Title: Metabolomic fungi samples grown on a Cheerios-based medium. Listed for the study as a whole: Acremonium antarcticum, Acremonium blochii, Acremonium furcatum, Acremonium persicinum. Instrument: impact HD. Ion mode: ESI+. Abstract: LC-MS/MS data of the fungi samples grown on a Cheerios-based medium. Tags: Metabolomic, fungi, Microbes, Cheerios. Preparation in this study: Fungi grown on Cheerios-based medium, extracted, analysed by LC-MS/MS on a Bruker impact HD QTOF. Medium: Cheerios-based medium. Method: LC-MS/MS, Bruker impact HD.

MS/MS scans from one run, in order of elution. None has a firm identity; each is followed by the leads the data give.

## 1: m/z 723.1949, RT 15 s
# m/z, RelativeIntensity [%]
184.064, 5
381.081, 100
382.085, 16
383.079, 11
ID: Candidate ion formulas, none certain: C24H39N2O23+ 0.15.

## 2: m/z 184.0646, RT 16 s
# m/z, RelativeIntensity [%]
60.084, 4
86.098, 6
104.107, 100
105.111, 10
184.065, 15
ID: Best ion formula, uncertain: C5H14NO4S+. The call may need more than this one scan. (p = 0.82).
Chance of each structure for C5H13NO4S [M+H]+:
- choline sulfate, C[N+](C)(C)CCOS(=O)(=O)[O-] 52%
- none of these 48%
Annotated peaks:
- 184.065 = C5H14NO4S+ precursor
- 104.107 = C5H14NO+

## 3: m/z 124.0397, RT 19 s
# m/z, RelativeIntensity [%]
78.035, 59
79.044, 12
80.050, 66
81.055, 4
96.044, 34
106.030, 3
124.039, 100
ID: Best ion formula, uncertain: C6H6NO2+. May be an in-source fragment. (p = 0.76).
Annotated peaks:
- 124.039 = C6H6NO2+ precursor
- 106.030 = C6H4NO+
- 96.044 = C5H6NO+
- 80.050 = C5H6N+

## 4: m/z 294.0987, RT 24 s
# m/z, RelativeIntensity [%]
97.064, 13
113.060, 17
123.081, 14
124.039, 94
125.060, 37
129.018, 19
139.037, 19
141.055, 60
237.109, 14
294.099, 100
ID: By mass alone: 113.060 C6H9O2+. Candidate ion formulas, none certain: C14H16NO6+ 0.25.

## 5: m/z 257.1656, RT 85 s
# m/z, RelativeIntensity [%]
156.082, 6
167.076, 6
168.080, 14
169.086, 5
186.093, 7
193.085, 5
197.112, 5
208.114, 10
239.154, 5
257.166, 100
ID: C16H21N2O+; most likely C16H20N2O as [M+H]+. No structure assigned.

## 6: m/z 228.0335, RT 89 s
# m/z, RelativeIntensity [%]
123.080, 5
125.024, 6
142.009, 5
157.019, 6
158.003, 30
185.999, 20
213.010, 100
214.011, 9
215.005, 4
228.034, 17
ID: By mass alone: 125.024 C6H5O3+. Candidate ion formulas, none certain: C9H10NO4S+ 0.76. If right, neutral C9H9NO4S, [M+H]+.

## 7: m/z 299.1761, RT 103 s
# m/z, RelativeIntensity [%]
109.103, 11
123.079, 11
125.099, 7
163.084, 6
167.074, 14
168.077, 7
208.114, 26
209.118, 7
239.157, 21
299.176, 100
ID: Ion formula C18H23N2O2+; adduct and structure open.

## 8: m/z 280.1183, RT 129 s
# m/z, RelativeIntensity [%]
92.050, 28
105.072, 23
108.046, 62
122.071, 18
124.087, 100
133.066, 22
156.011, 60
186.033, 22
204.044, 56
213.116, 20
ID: Ion formula C14H18NO5+; adduct and structure open. This scan alone may not settle the call.

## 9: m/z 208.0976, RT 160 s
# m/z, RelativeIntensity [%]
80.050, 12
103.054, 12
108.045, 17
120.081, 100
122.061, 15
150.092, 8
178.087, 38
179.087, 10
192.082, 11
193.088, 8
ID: C11H14NO3+; most likely C11H13NO3 as [M+H]+. No structure assigned. (p = 0.90).
Annotated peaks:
- 178.087 = C10H12NO2+
- 150.092 = C9H12NO+
- 122.061 = C7H8NO+
- 120.081 = C8H10N+
- 108.045 = C6H6NO+
- 103.054 = C8H7+
- 80.050 = C5H6N+

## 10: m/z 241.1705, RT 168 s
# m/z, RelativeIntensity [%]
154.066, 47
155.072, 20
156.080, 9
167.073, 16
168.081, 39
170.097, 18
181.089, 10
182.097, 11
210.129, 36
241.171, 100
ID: Tentatively Festuclavine, CC1CC2c3cccc4[nH]cc(c34)CC2N(C)C1 (C16H20N2, [M+H]+). (p = 0.55).
Chance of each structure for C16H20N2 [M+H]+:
- Festuclavine, CC1CC2c3cccc4[nH]cc(c34)CC2N(C)C1 55%
- CNC1C(C)CC2Cc3c[nH]c4cccc(c34)C21 (in silico) 3%
- none of these 42%
Annotated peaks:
- 241.171 = C16H21N2+ precursor
- 210.129 = C15H16N+
- 182.097 = C13H12N+
- 181.089 = C13H11N+•
- 170.097 = C12H12N+
- 168.081 = C12H10N+
- 167.073 = C12H9N+•
- 154.066 = C11H8N+

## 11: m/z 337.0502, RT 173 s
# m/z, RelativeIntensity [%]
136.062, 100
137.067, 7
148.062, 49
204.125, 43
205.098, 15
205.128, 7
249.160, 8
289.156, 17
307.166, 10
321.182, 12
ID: By mass alone: 136.062 C5H6N5+. Commonly read as 136.062 (protonated adenine), though other structures fit.

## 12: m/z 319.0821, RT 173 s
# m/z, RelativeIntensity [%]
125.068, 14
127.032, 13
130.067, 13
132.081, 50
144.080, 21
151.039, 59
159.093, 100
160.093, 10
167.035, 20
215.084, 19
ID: Ion formula C16H15O7+; adduct and structure open. This scan alone may not settle the call. Much of the strong signal is not assigned to this ion.

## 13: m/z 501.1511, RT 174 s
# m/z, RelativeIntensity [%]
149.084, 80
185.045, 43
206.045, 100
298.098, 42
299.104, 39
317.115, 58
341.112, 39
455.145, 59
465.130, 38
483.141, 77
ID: Best ion formula, uncertain: C24H25N2O10+. (p = 0.78).
Annotated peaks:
- 483.141 = C24H23N2O9+
- 465.130 = C24H21N2O8+
- 455.145 = C23H23N2O8+
- 341.112 = C15H19NO8+•
- 317.115 = C16H17N2O5+
- 299.104 = C16H15N2O4+
- 206.045 = C10H8NO4+
- 185.045 = C8H9O5+
- 149.084 = C9H11NO+•

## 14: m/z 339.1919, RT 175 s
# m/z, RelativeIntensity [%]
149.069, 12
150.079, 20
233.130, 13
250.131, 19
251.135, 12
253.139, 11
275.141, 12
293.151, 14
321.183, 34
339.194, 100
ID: Precursor loses H2O to 321.183, C2H6O to 293.151. Candidate ion formulas, none certain: C17H27N2O5+ 0.89. If right, neutral C17H26N2O5, [M+H]+. Assuming C17H27N2O5+: main product ions: 321.183 C17H25N2O4+, 293.151 C15H21N2O4+, 275.141 C15H19N2O3+, 233.130 C13H17N2O2+.

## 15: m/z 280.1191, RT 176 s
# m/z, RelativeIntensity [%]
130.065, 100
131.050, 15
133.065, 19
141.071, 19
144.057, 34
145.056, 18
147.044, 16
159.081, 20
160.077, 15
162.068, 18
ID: C14H18NO5+; most likely C14H17NO5 as [M+H]+. No structure assigned. (p = 0.80).
Chance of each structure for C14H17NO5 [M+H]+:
- C=C1C(O)C2(C(=O)N1OC)C(=CCC)C=CC(=O)C2O 25%
- CCC=C1C=CC(=O)C(O)C12C(=O)N(OC)C1(C)OC21 11%
- none of these 64%
Annotated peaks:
- 162.068 = C10H10O2+•
- 160.077 = C10H10NO+
- 159.081 = C11H11O+
- 147.044 = C9H7O2+
- 144.057 = C10H8O+•
- 141.071 = C11H9+
- 133.065 = C9H9O+
- 131.050 = C9H7O+
- 130.065 = C9H8N+

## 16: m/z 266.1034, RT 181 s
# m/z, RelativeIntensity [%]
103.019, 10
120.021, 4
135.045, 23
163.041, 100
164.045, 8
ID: Best ion formula, uncertain: C13H16NO5+. This scan alone may not settle the call.

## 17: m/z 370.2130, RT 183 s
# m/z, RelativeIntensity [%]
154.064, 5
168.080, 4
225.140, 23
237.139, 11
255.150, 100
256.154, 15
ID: Best ion formula, uncertain: C21H28N3O3+. (p = 0.57).
Annotated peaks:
- 255.150 = C16H19N2O+
- 237.139 = C16H17N2+
- 225.140 = C15H17N2+

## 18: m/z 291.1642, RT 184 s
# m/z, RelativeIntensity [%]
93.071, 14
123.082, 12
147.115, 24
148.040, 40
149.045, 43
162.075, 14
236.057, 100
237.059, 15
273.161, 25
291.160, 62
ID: Unassigned.

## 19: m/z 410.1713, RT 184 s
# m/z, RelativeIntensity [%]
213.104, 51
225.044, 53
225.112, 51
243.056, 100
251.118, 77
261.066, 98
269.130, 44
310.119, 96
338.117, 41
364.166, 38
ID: Best ion formula, uncertain: C22H24N3O5+. This ion alone may not settle the call. (p = 0.87).
Annotated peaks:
- 364.166 = C21H22N3O3+
- 338.117 = C20H18O5+•
- 310.119 = C17H16N3O3+
- 269.130 = C16H17N2O2+
- 261.066 = C16H9N2O2+
- 251.118 = C16H15N2O+
- 225.112 = C12H17O4+
- 213.104 = C13H13N2O+

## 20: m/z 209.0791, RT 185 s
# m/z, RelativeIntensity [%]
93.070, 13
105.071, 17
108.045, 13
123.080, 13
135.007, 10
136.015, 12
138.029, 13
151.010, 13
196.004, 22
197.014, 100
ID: By mass alone: 93.070 C7H9+.

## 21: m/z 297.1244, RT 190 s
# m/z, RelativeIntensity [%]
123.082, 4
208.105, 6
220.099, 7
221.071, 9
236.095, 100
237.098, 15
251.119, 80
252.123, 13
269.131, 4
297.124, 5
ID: C17H17N2O3+; most likely C17H16N2O3 as [M+H]+. No structure assigned. (p = 0.82).
Annotated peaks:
- 297.124 = C17H17N2O3+ precursor
- 251.119 = C16H15N2O+
- 236.095 = C15H12N2O+•
- 221.071 = C14H9N2O+

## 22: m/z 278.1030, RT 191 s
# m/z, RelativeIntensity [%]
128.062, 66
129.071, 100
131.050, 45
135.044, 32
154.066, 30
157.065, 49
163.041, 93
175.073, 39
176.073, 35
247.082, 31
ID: Best ion formula, uncertain: C14H16NO5+. This ion alone may not settle the call. (p = 0.79).
Annotated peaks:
- 157.065 = C11H9O+
- 154.066 = C11H8N+
- 135.044 = C8H7O2+
- 131.050 = C9H7O+
- 129.071 = C10H9+
- 128.062 = C10H8+•

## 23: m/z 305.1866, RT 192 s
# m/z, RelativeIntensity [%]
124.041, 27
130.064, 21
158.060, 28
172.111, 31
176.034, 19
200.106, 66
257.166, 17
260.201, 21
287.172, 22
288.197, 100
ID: Best ion formula, uncertain: C17H25N2O3+.

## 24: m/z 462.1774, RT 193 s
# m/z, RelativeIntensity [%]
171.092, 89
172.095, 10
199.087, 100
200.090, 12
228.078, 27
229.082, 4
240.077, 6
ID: Best ion formula, uncertain: C24H24N5O5+. Likely class: Diazanaphthalenes. (p = 0.89).
Annotated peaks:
- 240.077 = C13H10N3O2+
- 228.078 = C12H10N3O2+
- 199.087 = C12H11N2O+
- 171.092 = C11H11N2+

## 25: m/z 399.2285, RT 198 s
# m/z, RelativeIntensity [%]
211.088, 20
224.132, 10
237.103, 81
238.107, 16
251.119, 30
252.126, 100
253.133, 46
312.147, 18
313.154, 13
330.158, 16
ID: Best ion formula, uncertain: C23H31N2O4+. (p = 0.76).
Annotated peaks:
- 330.158 = C18H22N2O4+•
- 312.147 = C18H20N2O3+•
- 252.126 = C16H16N2O+•
- 251.119 = C16H15N2O+
- 237.103 = C15H13N2O+
- 211.088 = C13H11N2O+

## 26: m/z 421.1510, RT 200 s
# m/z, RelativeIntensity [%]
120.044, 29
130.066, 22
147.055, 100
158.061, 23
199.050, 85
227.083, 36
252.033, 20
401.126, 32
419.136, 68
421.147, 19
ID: Best ion formula, uncertain: C22H21N4O5+. (p = 0.60).
Annotated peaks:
- 227.083 = C13H11N2O2+
- 199.050 = C11H7N2O2+
- 158.061 = C10H8NO+
- 147.055 = C8H7N2O+
- 130.066 = C9H8N+
- 120.044 = C7H6NO+

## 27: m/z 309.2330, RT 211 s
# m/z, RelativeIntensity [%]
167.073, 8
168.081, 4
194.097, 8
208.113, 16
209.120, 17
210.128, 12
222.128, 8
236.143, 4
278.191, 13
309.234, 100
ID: Tentatively 9-Deacetoxyfumigaclavine C, C=CC(C)(C)c1[nH]c2cccc3c2c1CC1C3CC(C)CN1C (C21H28N2, [M+H]+). (p = 0.67).
Chance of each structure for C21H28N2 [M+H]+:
- 9-Deacetoxyfumigaclavine C, C=CC(C)(C)c1[nH]c2cccc3c2c1CC1C3CC(C)CN1C 67%
- C=CC1(C)CCC2C(c3c[nH]c4cccc(c34)C2(C)C)C1[NH2+][CH2-] 6%
- none of these 27%
Annotated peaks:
- 309.234 = C21H29N2+ precursor
- 278.191 = C20H24N+
- 236.143 = C17H18N+
- 222.128 = C16H16N+
- 210.128 = C15H16N+
- 209.120 = C15H15N+•
- 208.113 = C15H14N+
- 194.097 = C14H12N+
- 168.081 = C12H10N+
- 167.073 = C12H9N+•

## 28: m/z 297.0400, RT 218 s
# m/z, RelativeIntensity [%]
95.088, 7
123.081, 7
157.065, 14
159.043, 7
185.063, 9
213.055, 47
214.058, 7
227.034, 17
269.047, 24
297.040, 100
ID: Ion formula C16H9O6+; adduct and structure open.

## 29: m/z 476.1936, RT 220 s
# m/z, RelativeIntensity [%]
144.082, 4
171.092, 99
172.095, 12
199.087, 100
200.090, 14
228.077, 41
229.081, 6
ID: Tentatively Fumiquinazoline E, COC1(C)N=C(O)C(CC2(O)c3ccccc3N3C(=O)C(C)NC32)n2c1nc1ccccc1c2=O (C25H25N5O5, [M+H]+). Likely class: Diazanaphthalenes. (p = 0.69).
Chance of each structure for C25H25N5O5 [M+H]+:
- Fumiquinazoline E, COC1(C)N=C(O)C(CC2(O)c3ccccc3N3C(=O)C(C)NC32)n2c1nc1ccccc1c2=O 69%
- none of these 31%
Annotated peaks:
- 228.077 = C12H10N3O2+
- 199.087 = C12H11N2O+
- 171.092 = C11H11N2+
- 144.082 = C10H10N+

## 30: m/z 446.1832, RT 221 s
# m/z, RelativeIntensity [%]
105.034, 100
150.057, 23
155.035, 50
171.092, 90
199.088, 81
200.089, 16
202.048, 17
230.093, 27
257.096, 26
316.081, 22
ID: Likely Fumiquinazoline a, CC1NC2N(C1=O)c1ccccc1C2(O)CC1C(O)=NC(C)c2nc3ccccc3c(=O)n21 (C24H23N5O4, [M+H]+). (p = 0.82).
Chance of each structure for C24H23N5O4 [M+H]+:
- Fumiquinazoline a, CC1NC2N(C1=O)c1ccccc1C2(O)CC1C(O)=NC(C)c2nc3ccccc3c(=O)n21 82%
- none of these 18%
Annotated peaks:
- 257.096 = C19H13O+
- 230.093 = C12H12N3O2+ (*C1C(O)=NC(C)c2nc3ccccc3c(=O)n21)
- 202.048 = C9H6N4O2+•
- 199.088 = C12H11N2O+
- 171.092 = C11H11N2+
- 105.034 = C7H5O+

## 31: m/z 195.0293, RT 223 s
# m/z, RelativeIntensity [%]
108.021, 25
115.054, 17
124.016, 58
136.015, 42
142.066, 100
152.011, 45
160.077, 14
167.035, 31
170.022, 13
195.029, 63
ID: C9H7O5+; most likely C9H6O5 as [M+H]+. No structure assigned. (p = 0.74).
Chance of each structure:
- 5-hydroxy-6-methoxy-2-benzofuran-1,3-dione, COc1cc2c(cc1O)C(=O)OC2=O as [M+H]+ 23%
- 2,4-dihydroxy-6-methoxycarbonylbenzoic acid, COC(=O)c1cc(O)cc(O)c1C(=O)O as [M+H-H2O]+ 4%
- none of these 73%
Annotated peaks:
- 195.029 = C9H7O5+ precursor
- 170.022 = C7H6O5+•
- 167.035 = C8H7O4+
- 152.011 = C7H4O4+•
- 136.015 = C7H4O3+•
- 124.016 = C6H4O3+•
- 108.021 = C6H4O2+•

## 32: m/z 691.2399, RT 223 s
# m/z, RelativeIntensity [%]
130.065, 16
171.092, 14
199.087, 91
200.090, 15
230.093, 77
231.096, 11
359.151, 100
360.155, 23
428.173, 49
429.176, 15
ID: By mass alone: 171.092 C11H11N2+, 130.065 C9H8N+. Commonly read as 130.065 (indole methylene), though other structures fit.

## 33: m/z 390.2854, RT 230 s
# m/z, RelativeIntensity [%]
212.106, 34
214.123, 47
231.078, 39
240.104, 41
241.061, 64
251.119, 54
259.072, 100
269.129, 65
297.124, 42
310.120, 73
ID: Unknown.

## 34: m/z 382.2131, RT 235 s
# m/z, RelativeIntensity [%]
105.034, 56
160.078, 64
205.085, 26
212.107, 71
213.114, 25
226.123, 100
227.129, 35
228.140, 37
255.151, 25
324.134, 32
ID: Tentatively tryprostatin A, COc1ccc2c(CC3N=C(O)C4CCCN4C3=O)c(CC=C(C)C)[nH]c2c1 (C22H27N3O3, [M+H]+). (p = 0.70).
Chance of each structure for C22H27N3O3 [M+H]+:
- tryprostatin A, COc1ccc2c(CC3N=C(O)C4CCCN4C3=O)c(CC=C(C)C)[nH]c2c1 70%
- none of these 30%
Annotated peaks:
- 324.134 = C18H18N3O3+
- 255.151 = C16H19N2O+
- 226.123 = C15H16NO+
- 212.107 = C14H14NO+
- 205.085 = C10H11N3O2+•
- 105.034 = C7H5O+
